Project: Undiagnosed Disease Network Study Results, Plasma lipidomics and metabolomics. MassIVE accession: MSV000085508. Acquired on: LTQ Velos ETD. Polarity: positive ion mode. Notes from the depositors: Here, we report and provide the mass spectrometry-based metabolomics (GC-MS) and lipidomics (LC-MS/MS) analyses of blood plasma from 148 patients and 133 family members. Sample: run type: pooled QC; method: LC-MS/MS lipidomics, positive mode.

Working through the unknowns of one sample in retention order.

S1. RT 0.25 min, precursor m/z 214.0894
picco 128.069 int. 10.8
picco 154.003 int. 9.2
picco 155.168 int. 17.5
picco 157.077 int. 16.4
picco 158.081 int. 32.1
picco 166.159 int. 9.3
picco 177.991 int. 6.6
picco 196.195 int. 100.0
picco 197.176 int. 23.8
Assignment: Tentative composition C10H16NO2S+. Much of the strong signal is not assigned to this ion.

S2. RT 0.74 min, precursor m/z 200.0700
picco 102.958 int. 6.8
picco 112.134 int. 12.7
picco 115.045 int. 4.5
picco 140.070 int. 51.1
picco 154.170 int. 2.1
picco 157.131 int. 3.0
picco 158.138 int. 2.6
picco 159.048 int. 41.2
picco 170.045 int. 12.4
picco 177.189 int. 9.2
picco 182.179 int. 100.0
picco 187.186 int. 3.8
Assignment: Formula: undetermined. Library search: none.

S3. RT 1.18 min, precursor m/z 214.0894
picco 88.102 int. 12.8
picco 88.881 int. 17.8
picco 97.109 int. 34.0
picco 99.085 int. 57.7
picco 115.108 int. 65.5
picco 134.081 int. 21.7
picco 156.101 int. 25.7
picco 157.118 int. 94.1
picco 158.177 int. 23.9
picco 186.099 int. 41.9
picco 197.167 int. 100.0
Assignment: Tentative composition C10H16NO2S+. Much of the strong signal is not assigned to this ion.

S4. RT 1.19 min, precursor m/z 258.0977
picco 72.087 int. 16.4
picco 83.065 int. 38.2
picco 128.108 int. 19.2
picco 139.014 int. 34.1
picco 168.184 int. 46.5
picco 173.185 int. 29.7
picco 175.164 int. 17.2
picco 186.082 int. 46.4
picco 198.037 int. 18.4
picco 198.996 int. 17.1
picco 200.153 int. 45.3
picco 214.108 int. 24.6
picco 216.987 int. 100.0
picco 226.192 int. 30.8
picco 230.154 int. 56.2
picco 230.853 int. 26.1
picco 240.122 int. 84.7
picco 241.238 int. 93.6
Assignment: Neutral losses: CO2 to 214.108. Formula: undetermined. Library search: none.

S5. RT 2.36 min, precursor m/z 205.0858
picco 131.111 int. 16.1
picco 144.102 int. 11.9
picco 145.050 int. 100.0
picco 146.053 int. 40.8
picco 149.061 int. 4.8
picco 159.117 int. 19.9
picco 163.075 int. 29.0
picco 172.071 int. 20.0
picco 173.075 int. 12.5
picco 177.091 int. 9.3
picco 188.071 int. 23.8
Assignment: Tentative composition C12H13O3+. A better scan would help confirm this.

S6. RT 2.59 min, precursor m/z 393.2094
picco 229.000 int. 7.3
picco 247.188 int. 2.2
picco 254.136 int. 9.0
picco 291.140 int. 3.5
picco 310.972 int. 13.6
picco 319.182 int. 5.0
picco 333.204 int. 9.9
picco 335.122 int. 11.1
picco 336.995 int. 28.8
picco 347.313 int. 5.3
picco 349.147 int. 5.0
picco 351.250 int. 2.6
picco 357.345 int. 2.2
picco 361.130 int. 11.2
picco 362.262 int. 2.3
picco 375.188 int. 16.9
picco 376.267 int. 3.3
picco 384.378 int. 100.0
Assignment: Tentative composition C16H34NaO9+. This ion alone may not settle the call. Much of the strong signal is not assigned to this ion.

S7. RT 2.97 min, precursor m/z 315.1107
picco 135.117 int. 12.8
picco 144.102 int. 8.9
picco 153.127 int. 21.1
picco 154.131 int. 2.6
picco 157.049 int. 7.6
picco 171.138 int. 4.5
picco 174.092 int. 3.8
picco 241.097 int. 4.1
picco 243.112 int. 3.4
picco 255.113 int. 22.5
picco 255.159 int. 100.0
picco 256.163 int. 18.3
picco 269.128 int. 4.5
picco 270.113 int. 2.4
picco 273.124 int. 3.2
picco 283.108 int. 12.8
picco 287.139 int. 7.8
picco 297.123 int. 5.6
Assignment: By mass alone: 157.049 C7H9O4+, 153.127 C10H17O+, 144.102 C7H14NO2+, 135.117 C10H15+. Formula: undetermined. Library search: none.

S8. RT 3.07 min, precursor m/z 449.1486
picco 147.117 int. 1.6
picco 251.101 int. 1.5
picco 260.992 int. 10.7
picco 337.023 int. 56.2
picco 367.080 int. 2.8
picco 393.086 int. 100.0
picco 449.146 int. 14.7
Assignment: Neutral losses: C4H8 to 393.086. Formula candidates: C24H27NaO5P+ 0.13. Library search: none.

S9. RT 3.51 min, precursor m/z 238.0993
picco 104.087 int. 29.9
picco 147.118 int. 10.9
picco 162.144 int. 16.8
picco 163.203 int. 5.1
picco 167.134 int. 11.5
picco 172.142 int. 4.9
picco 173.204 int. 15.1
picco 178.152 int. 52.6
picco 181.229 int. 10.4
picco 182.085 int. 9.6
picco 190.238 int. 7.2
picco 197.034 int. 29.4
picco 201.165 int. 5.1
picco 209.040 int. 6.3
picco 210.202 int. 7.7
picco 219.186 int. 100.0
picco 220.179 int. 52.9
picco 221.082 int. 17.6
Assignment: Tentative composition C13H17ClNO+. This ion alone may not settle the call. Much of the strong signal is not assigned to this ion.

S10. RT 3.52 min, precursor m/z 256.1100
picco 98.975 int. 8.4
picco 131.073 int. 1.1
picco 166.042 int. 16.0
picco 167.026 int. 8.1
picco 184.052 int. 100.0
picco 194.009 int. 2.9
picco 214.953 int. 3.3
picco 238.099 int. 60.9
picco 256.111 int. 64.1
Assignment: [M+H]+ of C13H18ClNO2; a weak lead is Radafaxine, CC1NC(C)(C)COC1(O)c1cccc(Cl)c1 or something close to it.
Candidates for C13H18ClNO2 [M+H]+, with the chance of each: Radafaxine, CC1NC(C)(C)COC1(O)c1cccc(Cl)c1, p=0.42; hydroxybupropion, CC(NC(C)(C)CO)C(=O)c1cccc(Cl)c1, p=0.37; 2-(4-chlorophenyl)-3,5,5-trimethylmorpholin-2-ol, CC1NC(C)(C)COC1(O)c1ccc(Cl)cc1, p=0.03; something else, p=0.18
Annotated peaks: 166.042: C9H9ClN+; 167.026: C9H8ClO+; 184.052: C9H11ClNO+; 238.099: C13H17ClNO+; 256.111: C13H19ClNO2+ (precursor)

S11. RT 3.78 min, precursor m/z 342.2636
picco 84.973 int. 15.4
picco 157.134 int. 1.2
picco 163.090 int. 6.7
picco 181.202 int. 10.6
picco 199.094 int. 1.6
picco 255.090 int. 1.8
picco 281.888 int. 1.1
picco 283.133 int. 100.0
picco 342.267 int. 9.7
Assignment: Tentative composition C19H36NO4+. A better scan would help confirm this. Much of the strong signal is not assigned to this ion.

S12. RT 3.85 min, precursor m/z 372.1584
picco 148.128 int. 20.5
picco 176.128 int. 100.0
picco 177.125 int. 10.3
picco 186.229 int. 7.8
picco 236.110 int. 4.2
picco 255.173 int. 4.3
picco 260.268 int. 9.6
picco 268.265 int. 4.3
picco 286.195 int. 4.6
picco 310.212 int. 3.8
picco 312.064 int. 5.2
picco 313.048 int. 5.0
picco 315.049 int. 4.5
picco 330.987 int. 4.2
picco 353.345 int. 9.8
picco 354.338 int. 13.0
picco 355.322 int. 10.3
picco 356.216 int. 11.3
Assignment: Composition C19H23ClN5O+; not identified further. A better scan would help confirm this.

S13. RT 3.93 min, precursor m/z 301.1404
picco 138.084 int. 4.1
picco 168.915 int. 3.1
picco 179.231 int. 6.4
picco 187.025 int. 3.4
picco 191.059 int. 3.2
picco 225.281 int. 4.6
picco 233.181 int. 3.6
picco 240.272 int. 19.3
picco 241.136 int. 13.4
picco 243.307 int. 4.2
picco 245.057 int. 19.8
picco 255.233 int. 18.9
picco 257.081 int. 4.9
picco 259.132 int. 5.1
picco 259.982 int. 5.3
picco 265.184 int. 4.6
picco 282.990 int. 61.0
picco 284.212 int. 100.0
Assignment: Composition C16H22NaO4+; not identified further. This ion alone may not settle the call.

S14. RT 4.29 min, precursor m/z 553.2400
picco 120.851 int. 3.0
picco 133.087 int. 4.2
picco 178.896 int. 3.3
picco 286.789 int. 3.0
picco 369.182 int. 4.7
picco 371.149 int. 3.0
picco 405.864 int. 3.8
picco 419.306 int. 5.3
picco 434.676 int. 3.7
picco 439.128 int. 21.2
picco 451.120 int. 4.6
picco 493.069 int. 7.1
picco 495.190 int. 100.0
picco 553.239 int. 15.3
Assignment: Tentative composition C29H38NaO9+. A better scan would help confirm this. Much of the strong signal is not assigned to this ion.

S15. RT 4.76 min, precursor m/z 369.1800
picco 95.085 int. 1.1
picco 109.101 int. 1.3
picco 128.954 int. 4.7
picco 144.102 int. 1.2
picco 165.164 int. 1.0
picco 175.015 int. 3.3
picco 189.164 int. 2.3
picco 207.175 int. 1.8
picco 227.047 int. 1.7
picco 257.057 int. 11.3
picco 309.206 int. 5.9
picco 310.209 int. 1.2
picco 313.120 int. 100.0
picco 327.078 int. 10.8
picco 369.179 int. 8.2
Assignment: Tentative composition C21H25N2O4+. A better scan would help confirm this.
